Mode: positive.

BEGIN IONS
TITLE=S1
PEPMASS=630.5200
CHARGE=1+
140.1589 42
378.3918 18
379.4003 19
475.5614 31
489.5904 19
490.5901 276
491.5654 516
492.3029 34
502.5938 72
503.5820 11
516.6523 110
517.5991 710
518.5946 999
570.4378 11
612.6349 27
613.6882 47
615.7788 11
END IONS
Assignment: Reads as inorganic or metal-containing ion. A better scan would help confirm this. Estimated probability 0.78. RT = 13.1 min

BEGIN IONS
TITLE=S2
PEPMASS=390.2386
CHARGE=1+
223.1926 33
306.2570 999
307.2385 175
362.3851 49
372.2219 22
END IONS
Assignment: Ion formula probably C21H32N3O4+. A better scan would help confirm this. RT = 13.2 min

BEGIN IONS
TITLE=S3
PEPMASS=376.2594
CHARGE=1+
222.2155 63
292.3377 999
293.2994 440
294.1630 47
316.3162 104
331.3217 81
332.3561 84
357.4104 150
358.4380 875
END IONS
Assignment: Ion formula probably C21H34N3O3+. A better scan would help confirm this. RT = 13.2 min

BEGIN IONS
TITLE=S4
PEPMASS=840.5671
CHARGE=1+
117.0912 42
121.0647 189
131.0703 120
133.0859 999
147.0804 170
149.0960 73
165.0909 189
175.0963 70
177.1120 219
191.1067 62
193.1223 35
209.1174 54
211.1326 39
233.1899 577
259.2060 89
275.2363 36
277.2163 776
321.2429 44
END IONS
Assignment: C42H82NO15+; most likely C42H78O15 as [M+NH4]+. No structure assigned. Estimated probability 0.90. RT = 13.2 min.
Peak assignments: 321.2429 C20H33O3+; 277.2163 C18H29O2+; 259.2060 C18H27O+; 233.1899 C16H25O+; 209.1174 C12H17O3+; 191.1067 C12H15O2+; 177.1120 C8H17O4+; 175.0963 C8H15O4+; 165.0909 C10H13O2+; 149.0960 C10H13O+; 147.0804 C10H11O+; 133.0859 C6H13O3+; 131.0703 C6H11O3+; 121.0647 C8H9O+; 117.0912 C6H13O2+
Possible structures for C42H78O15 [M+NH4]+ (probability): Triton X-100.14, CC(C)(C)CC(C)(C)c1ccc(OCCOCCOCCOCCOCCOCCOCCOCCOCCOCCOCCOCCOCCOCCO)cc1 (45%); CCCCCCCCc1ccc(OCCOCCOCCOCCOCCOCCOCCOCCOCCOCCOCCOCCOCCOCCO)cc1 (15%); none of these (40%)

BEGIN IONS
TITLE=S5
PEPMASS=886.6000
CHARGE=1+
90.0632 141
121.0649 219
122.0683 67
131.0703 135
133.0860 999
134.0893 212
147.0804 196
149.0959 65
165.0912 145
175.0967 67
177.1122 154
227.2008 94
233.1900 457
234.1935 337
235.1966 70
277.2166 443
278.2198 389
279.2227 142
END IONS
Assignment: Ion formula probably C44H86NO16+. The selected precursor is its M+2 isotope peak. Estimated probability 0.52. RT = 13.1 min

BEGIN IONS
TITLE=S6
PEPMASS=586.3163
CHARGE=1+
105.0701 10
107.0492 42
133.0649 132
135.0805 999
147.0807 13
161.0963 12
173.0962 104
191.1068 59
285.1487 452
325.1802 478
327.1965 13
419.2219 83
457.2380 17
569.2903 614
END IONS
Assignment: [M+NH4]+ of C36H40O6; a weak lead is CC(C)(c1ccc(O)cc1)c1ccc(OCC(O)COc2ccc(C(C)(C)c3ccc(OCC4CO4)cc3)cc2)cc1 or something close to it. Class: Benzene and substituted derivatives. Estimated probability 0.50. RT = 13.2 min.
Peak assignments: 569.2903 C36H41O6+ (NH3 lost); 419.2219 C27H31O4+ (C9H13NO2 lost); 325.1802 C21H25O3+; 285.1487 C18H21O3+; 191.1068 C12H15O2+; 173.0962 C12H13O+; 135.0805 C9H11O+; 133.0649 C9H9O+; 107.0492 C7H7O+
Possible structures for C36H40O6 [M+NH4]+ (probability): CC(C)(c1ccc(O)cc1)c1ccc(OCC(O)COc2ccc(C(C)(C)c3ccc(OCC4CO4)cc3)cc2)cc1 (39%); CC1(C)c2ccc(cc2)OCC(O)COc2ccc(cc2)C(C)(C)c2ccc(cc2)OCC(O)COc2ccc1cc2 (32%); none of these (29%)

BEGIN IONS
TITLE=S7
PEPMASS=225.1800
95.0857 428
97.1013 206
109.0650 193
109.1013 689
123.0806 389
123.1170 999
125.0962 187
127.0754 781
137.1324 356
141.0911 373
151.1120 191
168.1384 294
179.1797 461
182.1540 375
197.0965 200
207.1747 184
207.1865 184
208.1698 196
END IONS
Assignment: Not annotated. RT = 13.2 min

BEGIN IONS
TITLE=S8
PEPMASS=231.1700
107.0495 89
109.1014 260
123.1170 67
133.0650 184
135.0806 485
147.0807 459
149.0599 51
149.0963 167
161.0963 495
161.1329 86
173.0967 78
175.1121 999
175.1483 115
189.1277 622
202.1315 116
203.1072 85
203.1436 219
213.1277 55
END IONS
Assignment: Small ions: 123.1170 C9H15+, 109.1014 C8H13+. RT = 13.0 min

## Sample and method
Organism: Homo sapiens
Instrument: LTQ Orbitrap Velos
Run details: treatment: mock infection; time: 24 h; method: lipidomics LC-MS/MS positive mode, HSS T3 column, LTQ Orbitrap Velos; material: primary human airway epithelial cells
Study: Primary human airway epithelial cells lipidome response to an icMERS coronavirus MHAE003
